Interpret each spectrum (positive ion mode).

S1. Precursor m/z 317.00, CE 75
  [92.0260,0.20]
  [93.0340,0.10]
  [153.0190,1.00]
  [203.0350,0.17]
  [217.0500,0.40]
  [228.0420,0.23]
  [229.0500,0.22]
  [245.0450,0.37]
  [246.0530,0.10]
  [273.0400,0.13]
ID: Likely metal adduct ion.

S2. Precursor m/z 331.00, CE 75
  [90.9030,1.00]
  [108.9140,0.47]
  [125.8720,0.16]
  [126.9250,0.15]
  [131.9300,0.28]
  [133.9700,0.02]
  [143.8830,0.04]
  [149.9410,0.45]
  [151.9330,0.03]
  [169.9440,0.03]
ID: Likely inorganic or metal-containing ion.

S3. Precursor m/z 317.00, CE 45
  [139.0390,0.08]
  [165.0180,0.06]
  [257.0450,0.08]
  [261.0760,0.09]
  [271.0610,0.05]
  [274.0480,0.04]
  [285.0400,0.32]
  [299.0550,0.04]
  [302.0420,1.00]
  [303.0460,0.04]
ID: Likely metal adduct ion.

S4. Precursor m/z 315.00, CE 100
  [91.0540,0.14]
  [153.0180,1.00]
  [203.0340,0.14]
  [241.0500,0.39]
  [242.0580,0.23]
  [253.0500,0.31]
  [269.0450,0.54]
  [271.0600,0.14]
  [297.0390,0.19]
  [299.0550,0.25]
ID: Likely calcium adduct ion: CaC10H11O9+.

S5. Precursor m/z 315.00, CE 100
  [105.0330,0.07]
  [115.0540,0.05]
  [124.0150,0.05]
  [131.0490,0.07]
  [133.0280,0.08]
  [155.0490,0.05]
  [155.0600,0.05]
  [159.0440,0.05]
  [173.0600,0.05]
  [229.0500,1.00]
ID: Likely calcium adduct ion: CaC9H11N2O6S+.

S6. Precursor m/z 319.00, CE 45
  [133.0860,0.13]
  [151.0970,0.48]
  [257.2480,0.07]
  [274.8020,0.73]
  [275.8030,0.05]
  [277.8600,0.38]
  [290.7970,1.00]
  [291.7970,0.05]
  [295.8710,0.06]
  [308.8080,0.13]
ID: Likely inorganic or metal-containing ion.

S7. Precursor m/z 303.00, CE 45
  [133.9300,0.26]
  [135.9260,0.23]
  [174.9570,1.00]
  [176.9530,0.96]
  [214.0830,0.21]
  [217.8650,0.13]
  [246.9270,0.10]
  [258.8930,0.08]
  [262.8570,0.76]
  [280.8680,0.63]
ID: Likely inorganic or metal-containing ion.

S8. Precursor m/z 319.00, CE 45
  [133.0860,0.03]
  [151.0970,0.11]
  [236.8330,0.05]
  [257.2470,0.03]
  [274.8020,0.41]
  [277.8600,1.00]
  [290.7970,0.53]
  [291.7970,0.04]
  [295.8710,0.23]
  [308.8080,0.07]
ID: Likely inorganic or metal-containing ion.

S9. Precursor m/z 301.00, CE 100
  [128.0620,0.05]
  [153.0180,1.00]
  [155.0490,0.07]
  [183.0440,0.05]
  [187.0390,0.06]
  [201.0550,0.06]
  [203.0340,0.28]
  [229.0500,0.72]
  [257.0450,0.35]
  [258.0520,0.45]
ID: Likely calcium adduct ion: CaC11H10O6Na+.

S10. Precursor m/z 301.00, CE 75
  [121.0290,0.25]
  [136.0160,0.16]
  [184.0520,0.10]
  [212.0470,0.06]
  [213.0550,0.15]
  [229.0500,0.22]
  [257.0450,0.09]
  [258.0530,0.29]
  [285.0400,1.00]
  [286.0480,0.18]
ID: Likely calcium adduct ion: CaC11H10O6Na+.

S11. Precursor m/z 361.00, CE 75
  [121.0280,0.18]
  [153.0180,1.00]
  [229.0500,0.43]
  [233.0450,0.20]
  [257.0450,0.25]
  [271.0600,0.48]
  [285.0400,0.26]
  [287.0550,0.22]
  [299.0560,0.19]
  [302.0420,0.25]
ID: Likely calcium adduct ion: CaC12H14O8Cl+.

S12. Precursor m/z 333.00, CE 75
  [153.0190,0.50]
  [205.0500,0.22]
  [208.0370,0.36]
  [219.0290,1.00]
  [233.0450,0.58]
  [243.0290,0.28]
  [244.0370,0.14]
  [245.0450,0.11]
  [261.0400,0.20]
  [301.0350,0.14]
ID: Likely calcium adduct ion: CaC13H11NO5S+.

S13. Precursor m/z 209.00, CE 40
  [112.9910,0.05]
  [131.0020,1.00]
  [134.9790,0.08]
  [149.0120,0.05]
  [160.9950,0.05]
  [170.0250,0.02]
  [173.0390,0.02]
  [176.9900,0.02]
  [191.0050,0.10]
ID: Likely metal adduct ion.

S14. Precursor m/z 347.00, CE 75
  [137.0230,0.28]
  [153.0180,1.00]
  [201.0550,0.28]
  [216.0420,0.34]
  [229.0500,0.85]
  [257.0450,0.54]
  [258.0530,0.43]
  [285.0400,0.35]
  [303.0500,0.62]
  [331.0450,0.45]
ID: Likely calcium adduct ion: CaC12H12O8Na+.

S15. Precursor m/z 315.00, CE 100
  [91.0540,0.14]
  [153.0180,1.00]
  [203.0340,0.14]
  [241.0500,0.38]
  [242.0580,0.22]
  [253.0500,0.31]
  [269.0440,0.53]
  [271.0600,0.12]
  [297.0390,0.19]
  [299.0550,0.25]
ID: Likely calcium adduct ion: CaC10H11O9+.
